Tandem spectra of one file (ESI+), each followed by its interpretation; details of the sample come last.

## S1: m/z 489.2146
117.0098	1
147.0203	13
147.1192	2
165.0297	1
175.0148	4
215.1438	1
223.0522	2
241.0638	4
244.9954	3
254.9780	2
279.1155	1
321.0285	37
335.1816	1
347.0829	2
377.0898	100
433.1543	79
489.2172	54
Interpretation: Best ion formula, uncertain: C23H39O7P2+. Another ion of the same compound would help confirm this. RT 2.1 min.
Annotated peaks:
147.0203: C5H8O3P+
321.0285: C11H15O7P2+
377.0898: C15H23O7P2+
433.1543: C19H31O7P2+
489.2172: C23H39O7P2+ precursor

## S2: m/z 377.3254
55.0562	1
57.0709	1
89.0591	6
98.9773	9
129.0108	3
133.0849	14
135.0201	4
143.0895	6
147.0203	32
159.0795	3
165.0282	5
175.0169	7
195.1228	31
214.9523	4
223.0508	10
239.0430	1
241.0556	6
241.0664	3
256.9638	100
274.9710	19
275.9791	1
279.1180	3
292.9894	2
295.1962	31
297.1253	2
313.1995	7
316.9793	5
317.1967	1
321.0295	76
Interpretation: Best ion formula, uncertain: C21H45O5+. RT 2.1 min.

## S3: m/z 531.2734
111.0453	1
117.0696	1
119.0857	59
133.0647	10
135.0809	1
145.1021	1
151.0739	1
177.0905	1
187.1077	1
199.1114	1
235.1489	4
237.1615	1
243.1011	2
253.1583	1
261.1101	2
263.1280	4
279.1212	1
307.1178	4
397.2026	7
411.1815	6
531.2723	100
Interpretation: Best ion formula, uncertain: C33H39O6+. Another ion of the same compound would help confirm this. RT 2.1 min.
Annotated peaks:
119.0857: C9H11+
133.0647: C9H9O+
235.1489: C18H19+
243.1011: C15H15O3+
263.1280: C15H19O4+
307.1178: C16H19O6+
397.2026: C24H29O5+
411.1815: C24H27O6+
531.2723: C33H39O6+ precursor

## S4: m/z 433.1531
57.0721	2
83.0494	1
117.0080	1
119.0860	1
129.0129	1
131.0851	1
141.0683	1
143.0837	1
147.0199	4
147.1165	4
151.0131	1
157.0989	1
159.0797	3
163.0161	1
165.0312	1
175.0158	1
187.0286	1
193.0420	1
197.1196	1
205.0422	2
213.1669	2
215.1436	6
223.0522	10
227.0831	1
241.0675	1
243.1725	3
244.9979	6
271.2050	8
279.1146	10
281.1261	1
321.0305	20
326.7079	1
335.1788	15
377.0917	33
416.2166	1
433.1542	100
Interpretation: Ranked ion formulas (unconfirmed): C24H27NaO4P+, score 0.10. Losses from the precursor: C4H8 to 377.0917, H3PO4 to 335.1788. Low-mass fragments fit 147.1165 C11H15+. RT 2.1 min.

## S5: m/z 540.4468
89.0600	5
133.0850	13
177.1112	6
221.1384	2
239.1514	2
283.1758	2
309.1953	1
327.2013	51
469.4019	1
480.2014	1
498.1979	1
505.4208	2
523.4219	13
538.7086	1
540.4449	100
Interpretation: Ion C28H62NO8+, likely [M+NH4]+ of C28H58O8; structure open. RT 2.5 min.
Candidates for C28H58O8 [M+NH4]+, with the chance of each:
CCCCCCCCCCCCCCOCCOCCOCCOCCOCCOCCOCCO 0.26
CCCCCCCCCCCCC(C)OCCOCCOCCOCCOCCOCCOCCO (in silico) 0.06
other 0.68
Annotated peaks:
327.2013: C14H31O8+
523.4219: C28H59O8+
540.4449: C28H62NO8+ precursor

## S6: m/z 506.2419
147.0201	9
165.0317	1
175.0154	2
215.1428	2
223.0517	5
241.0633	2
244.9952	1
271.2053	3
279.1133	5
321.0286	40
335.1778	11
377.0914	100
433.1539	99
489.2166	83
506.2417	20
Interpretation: Ion C23H42NO7P2+, likely [M+NH4]+ of C23H38O7P2; structure open. RT 2.1 min.
Candidates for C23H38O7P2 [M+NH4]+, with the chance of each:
CC(C)(C)c1cc(C(C)(C)C)c(OP2OCC3(CO2)COP(=O)(O)OC3)c(C(C)(C)C)c1 (in silico) 0.18
other 0.82
Annotated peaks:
147.0201: C5H8O3P+
223.0517: C11H12O3P+
321.0286: C11H15O7P2+
335.1778: C19H28O3P+
377.0914: C15H23O7P2+
433.1539: C19H31O7P2+
489.2166: C23H39O7P2+
506.2417: C23H42NO7P2+ precursor

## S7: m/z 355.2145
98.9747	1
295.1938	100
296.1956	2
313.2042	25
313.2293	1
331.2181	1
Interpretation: Losses from the precursor: C2H2O to 313.2042, C2H4O2 to 295.1938. RT 2.2 min.

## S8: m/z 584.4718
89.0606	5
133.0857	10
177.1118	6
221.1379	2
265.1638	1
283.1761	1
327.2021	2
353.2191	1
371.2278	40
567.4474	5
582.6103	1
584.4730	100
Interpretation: [M+NH4]+ of C30H62O9; a weak lead is CCCCCCCCCCCCCCOCCOCCOCCOCCOCCOCCOCCOCCO or something close to it. Class: Organooxygen compounds. RT 2.3 min.
Candidates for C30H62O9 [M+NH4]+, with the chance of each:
CCCCCCCCCCCCCCOCCOCCOCCOCCOCCOCCOCCOCCO 0.39
CCCCCCCCCCCCC(C)OCCOCCOCCOCCOCCOCCOCCOCCO (in silico) 0.05
other 0.56
Annotated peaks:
89.0606: C4H9O2+
133.0857: C6H13O3+
177.1118: C8H17O4+
221.1379: C10H21O5+
327.2021: C14H31O8+
371.2278: C16H35O9+
567.4474: C30H63O9+
584.4730: C30H66NO9+ precursor

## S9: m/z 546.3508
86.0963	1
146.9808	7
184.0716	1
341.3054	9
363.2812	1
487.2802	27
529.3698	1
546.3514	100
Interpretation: Probably LPC 18:0, C26H54NO7P, as [M+Na]+. RT 2.3 min.
Annotated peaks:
146.9808: C2H5NaO4P+
341.3054: C21H41O3+
487.2802: C23H45NaO7P+
546.3514: C26H54NNaO7P+ precursor

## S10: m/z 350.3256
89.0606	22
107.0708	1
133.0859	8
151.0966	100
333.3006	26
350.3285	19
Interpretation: [M+NH4]+ of C19H40O4; a weak lead is 2-[2-(2-tridecoxyethoxy)ethoxy]ethanol, CCCCCCCCCCCCCOCCOCCOCCO or something close to it. Class: Organooxygen compounds. RT 2.3 min.
Candidates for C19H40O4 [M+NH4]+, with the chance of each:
2-[2-(2-tridecoxyethoxy)ethoxy]ethanol, CCCCCCCCCCCCCOCCOCCOCCO 0.51
other 0.49
Annotated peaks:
151.0966: C6H15O4+
333.3006: C19H41O4+
350.3285: C19H44NO4+ precursor

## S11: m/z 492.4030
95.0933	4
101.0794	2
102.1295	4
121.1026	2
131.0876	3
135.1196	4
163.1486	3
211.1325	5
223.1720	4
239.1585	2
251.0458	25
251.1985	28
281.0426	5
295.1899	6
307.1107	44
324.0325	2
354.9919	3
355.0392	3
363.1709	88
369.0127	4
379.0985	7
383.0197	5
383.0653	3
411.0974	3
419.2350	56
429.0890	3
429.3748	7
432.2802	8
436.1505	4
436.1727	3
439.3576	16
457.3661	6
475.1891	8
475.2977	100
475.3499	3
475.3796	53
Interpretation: Best ion formula, uncertain: C30H54NO4+. The call may need more than this one scan. Much of the strong signal is not assigned to this ion. RT 2.3 min.

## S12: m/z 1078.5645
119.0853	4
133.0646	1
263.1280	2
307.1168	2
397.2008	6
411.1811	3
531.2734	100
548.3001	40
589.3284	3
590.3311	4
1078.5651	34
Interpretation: Best ion formula, uncertain: C66H80NO12+. Another ion of the same compound would help confirm this. Much of the strong signal is not assigned to this ion. RT 2.2 min.

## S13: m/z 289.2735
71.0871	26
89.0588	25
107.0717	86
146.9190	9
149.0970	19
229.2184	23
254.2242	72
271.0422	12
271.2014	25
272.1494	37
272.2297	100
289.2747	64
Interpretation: Best ion formula, uncertain: C17H37O3+. The call may need more than this one scan. RT 2.3 min.

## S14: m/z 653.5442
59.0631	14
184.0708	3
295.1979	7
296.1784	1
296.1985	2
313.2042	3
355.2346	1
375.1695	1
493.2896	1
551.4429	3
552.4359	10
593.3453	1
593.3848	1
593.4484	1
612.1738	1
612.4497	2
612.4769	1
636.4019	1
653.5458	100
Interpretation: The ion is C38H73N2O6+. Another ion of the same compound would help confirm this. RT 2.3 min.
Annotated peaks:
313.2042: C20H27NO2+•
551.4429: C32H59N2O5+
552.4359: C33H60O6+•
653.5458: C38H73N2O6+ precursor

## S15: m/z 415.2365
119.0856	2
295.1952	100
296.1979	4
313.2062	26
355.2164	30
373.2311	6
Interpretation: Ranked ion formulas (unconfirmed): C19H35N4O4S+, score 0.13. Losses from the precursor: C2H4O2 to 355.2164. RT 2.2 min.

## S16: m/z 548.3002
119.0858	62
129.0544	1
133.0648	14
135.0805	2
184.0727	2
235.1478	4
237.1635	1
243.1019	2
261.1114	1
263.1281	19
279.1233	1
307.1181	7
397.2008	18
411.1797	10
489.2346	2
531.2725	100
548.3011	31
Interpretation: Ion C33H42NO6+, likely [M+NH4]+ of C33H38O6; structure open. RT 2.1 min.
Annotated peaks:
119.0858: C9H11+
133.0648: C9H9O+
263.1281: C15H19O4+
307.1181: C16H19O6+
397.2008: C24H29O5+
411.1797: C24H27O6+
531.2725: C33H39O6+
548.3011: C33H42NO6+ precursor

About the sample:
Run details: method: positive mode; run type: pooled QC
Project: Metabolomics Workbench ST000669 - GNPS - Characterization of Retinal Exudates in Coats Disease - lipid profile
